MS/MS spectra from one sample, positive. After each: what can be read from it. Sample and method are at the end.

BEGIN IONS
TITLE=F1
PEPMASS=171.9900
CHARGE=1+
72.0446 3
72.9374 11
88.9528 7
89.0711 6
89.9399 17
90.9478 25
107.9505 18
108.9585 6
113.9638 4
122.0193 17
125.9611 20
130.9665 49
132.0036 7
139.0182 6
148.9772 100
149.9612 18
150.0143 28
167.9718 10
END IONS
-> Reads as inorganic or metal-containing ion. (p = 0.80). Retention time: 7.1 min.

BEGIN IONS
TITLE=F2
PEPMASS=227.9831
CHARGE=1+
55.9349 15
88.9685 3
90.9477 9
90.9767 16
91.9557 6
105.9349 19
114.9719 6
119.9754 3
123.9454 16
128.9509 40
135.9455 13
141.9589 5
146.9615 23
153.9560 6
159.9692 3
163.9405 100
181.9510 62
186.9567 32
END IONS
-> Reads as inorganic or metal-containing ion. (p = 0.80). Retention time: 8.7 min.

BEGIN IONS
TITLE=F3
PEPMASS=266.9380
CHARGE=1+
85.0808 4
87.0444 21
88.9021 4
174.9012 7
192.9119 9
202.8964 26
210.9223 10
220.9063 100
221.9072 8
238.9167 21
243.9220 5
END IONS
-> Reads as inorganic or metal-containing ion. (p = 0.80). Retention time: 9.7 min.

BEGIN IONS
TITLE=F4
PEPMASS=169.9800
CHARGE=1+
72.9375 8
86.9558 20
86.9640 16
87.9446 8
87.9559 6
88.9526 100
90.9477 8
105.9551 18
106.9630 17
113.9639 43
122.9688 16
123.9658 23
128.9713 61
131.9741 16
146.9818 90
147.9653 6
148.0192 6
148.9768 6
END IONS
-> Reads as inorganic or metal-containing ion. (p = 0.80). Retention time: 9.9 min.

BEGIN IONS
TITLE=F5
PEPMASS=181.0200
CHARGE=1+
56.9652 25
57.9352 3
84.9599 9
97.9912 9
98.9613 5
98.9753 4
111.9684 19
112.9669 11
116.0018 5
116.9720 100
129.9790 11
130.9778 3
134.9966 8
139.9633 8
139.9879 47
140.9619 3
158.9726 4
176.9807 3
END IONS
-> Reads as inorganic or metal-containing ion. (p = 0.80). Retention time: 13.8 min.

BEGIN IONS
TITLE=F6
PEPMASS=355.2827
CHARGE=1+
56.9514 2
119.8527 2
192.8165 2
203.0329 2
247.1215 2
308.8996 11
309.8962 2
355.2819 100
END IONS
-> Composition C19H40NaO4+; not identified further. Another ion of the same compound would help confirm this. Retention time: 14.0 min.

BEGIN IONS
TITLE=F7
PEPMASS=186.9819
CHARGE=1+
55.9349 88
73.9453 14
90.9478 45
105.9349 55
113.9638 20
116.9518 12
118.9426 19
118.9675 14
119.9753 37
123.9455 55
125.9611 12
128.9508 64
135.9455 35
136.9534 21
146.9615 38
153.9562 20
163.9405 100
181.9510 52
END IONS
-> Reads as inorganic or metal-containing ion. (p = 0.80). Retention time: 14.6 min.

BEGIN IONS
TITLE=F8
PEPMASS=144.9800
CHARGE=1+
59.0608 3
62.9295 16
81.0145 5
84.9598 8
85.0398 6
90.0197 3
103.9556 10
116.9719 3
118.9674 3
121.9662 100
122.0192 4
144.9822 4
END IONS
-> Reads as inorganic or metal-containing ion. (p = 0.80). Retention time: 15.8 min.

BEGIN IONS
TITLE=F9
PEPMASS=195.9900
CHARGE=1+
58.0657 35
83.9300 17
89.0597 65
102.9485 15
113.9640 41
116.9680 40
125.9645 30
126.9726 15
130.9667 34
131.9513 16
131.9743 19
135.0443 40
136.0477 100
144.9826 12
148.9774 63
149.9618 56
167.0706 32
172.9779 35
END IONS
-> Reads as inorganic or metal-containing ion. (p = 0.80). Retention time: 17.7 min.

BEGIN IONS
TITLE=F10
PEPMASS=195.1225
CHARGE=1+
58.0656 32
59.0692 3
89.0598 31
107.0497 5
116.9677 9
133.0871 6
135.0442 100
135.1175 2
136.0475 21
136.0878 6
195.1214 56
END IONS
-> Likely formula C11H16NO2 ([M]+, ion C11H16NO2+). What was isolated is the M+1 isotope of that ion. (p = 0.77). Retention time: 20.2 min.

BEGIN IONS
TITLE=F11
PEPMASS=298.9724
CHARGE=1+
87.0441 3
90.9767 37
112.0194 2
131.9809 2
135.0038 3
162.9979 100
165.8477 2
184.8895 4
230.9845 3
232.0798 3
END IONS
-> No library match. Candidate ion formulas, none certain: C6H13KO7PS+ 0.14. Retention time: 21.8 min.

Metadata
Mass spectrometer: Q-Exactive plus
Run type: blank
Method: MS1 resolution 17K, TOP4
Project: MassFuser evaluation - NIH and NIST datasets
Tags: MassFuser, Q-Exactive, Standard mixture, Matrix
